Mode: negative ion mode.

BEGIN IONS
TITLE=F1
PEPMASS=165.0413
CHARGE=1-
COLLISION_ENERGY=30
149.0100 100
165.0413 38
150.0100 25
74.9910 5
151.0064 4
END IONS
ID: Ranked ion formulas (unconfirmed): C6H13OS2- 0.59. Top candidate: [M-H]- of C6H14OS2. Assuming C6H13OS2-: fragment formulas: 149.0100 C5H9OS2-, 74.9910 C2H3OS-. Observed at 6.7 min.

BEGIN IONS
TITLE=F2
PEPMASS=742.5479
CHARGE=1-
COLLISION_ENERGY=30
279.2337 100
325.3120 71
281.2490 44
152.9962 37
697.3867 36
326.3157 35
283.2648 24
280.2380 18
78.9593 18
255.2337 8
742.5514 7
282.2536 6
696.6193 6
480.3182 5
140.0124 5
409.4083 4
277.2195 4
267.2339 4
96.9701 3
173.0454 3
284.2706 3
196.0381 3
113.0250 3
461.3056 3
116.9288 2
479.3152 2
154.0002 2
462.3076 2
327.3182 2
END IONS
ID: Likely the lipid PA 39:2 (C42H79O8P, [M-H]-). The selected precursor is its M+1 isotope peak. Observed at 6.9 min.

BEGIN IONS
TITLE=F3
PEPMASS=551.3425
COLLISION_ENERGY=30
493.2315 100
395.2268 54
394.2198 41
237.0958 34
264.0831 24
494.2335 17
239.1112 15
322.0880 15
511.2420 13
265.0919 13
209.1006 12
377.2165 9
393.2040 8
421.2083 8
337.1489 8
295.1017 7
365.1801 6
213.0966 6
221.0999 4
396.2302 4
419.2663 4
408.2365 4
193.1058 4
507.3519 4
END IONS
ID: C31H51O6S-; most likely C31H52O6S as [M-H]-. No structure assigned. The spectrum may be mixed. Observed at 6.8 min.
Peak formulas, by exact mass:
- 209.1006: C12H17OS-
- 213.0966: C11H17O2S-
- 237.0958: C13H17O2S-
- 239.1112: C13H19O2S-
- 264.0831: C14H16O3S-•
- 265.0919: C14H17O3S-
- 295.1017: C15H19O4S-
- 322.0880: C16H18O5S-•
- 337.1489: C18H25O4S-
- 365.1801: C20H29O4S-
- 377.2165: C22H33O3S-
- 394.2198: C22H34O4S-•
- 395.2268: C22H35O4S-
- 421.2083: C23H33O5S-

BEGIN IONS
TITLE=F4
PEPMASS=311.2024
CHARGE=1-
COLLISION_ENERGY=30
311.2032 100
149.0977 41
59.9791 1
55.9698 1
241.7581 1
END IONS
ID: C21H27O2-; most likely C21H28O2 as [M-H]-. No structure assigned. Likely class: Benzene and substituted derivatives. Observed at 6.8 min.
Possible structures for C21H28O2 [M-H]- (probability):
- 0.14 dydrogesterone, CC(=O)C1CCC2C3C=CC4=CC(=O)CCC4(C)C3CCC12C
- 0.86 something else
Peak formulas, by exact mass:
- 149.0977: C10H13O-
- 311.2032: precursor

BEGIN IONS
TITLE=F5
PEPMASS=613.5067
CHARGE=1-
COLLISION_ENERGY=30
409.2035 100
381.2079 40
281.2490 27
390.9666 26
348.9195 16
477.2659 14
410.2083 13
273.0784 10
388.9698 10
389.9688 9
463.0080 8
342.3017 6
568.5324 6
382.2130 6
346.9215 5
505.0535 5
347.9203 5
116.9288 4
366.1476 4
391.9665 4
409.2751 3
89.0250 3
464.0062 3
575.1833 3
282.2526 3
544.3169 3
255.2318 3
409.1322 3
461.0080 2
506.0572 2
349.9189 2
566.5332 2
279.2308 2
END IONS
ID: Best ion formula, uncertain: C36H69O7-. A better scan would help confirm this. Observed at 6.9 min.

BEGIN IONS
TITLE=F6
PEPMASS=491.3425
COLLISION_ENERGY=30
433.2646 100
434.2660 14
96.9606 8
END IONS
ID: Ranked ion formulas (unconfirmed): C26H51O6S- 0.29. The spectrum may be mixed. Observed at 6.8 min.

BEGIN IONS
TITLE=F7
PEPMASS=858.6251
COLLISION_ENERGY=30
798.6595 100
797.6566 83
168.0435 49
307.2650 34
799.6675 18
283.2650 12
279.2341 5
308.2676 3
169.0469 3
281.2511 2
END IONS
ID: Best ion formula, uncertain: C47H89NO10P-. The spectrum may be mixed. Observed at 6.7 min.

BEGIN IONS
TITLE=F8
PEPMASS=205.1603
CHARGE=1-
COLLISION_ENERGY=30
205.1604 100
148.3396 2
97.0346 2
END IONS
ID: Best ion formula, uncertain: C14H21O-. A better scan would help confirm this. Observed at 6.8 min.

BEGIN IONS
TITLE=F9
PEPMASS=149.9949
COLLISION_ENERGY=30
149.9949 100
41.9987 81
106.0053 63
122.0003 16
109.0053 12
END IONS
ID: C5N3O3-; most likely C5HN3O3 as [M-H]-. No structure assigned. Observed at 6.8 min.

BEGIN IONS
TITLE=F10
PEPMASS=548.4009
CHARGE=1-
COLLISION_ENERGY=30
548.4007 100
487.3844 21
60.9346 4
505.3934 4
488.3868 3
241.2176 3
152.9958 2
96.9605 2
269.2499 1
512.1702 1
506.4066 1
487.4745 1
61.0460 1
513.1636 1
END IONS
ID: Losses from the precursor: HNCO to 505.3934. Ranked ion formulas (unconfirmed): C29H58NO6S- 0.42. Observed at 6.9 min.

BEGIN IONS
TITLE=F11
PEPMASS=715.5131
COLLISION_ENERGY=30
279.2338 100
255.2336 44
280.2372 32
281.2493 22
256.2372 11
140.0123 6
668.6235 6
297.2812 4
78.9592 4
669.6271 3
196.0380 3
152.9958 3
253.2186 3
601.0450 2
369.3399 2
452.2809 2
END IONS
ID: Likely the lipid PE 34:2 (C39H74NO8P, [M-H]-). The selected precursor is its M+1 isotope peak. Observed at 6.8 min.

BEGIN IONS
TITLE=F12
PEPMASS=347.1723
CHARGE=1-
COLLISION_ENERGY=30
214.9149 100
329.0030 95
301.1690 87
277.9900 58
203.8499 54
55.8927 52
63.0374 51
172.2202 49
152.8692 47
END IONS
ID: Best ion formula, uncertain: C16H27O8-. A better scan would help confirm this. Some main peaks are unassigned, so the spectrum may be mixed. Observed at 6.9 min.

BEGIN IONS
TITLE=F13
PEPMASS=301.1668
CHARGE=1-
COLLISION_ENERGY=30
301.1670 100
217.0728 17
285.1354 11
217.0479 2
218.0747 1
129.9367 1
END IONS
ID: Best ion formula, uncertain: C15H25O6-. This ion alone may not settle the call. Observed at 6.8 min.
Peak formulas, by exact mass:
- 217.0728: C9H13O6- (C6H12 lost)
- 285.1354: C14H21O6- (CH4 lost)
- 301.1670: precursor

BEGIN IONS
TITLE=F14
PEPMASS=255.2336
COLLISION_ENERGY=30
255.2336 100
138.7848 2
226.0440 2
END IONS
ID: Best ion formula, uncertain: C16H31O2-. A better scan would help confirm this. The spectrum may be mixed. Observed at 6.8 min.

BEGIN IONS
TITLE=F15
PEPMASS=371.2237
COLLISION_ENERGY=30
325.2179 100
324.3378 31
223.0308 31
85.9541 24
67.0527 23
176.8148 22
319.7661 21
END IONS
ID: Best ion formula, uncertain: C23H31O4-. Observed at 6.8 min.

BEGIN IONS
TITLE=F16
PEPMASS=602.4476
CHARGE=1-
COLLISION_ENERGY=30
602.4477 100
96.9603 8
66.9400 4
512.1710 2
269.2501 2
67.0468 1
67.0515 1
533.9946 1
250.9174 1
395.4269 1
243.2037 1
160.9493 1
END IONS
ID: Best ion formula, uncertain: C33H64NO6S-. Observed at 6.8 min.
Possible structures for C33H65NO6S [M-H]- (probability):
- 0.12 CCCCCCCCCCCC=CC(O)C(CS(=O)(=O)O)NC(=O)C(O)CCCCCCCCCCCCCCC
- 0.03 CCCCCCCCCCCCCCCCC=CC(O)C(CS(=O)(=O)O)NC(=O)C(O)CCCCCCCCCC
- 0.03 CCCCCCCCCCC=CC(O)C(CS(=O)(=O)O)NC(=O)C(O)CCCCCCCCCCCCCCCC
- 0.82 something else
Peak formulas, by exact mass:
- 96.9603: HO4S-
- 269.2501: C17H33O2-
- 395.4269: C27H55O-
- 602.4477: precursor

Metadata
Sample origin: Acinetobacter johnsonii
Acquired on: Thermo Orbitrap Exploris 120
Preparation in this study: Milk culture extracted with methanol and methyl tert-butyl ether, filtered 0.22 um; reversed-phase UHPLC (HSS T3) on Orbitrap, full scan m/z 70-1050, positive and negative ESI; Compound Discoverer.
This injection: strain: isolate F22; method: negative ion mode; group: psychrophile; material: sterilized milk culture; treatment: psychrophilic isolate inoculated, 6.5 C for 10 days
Study: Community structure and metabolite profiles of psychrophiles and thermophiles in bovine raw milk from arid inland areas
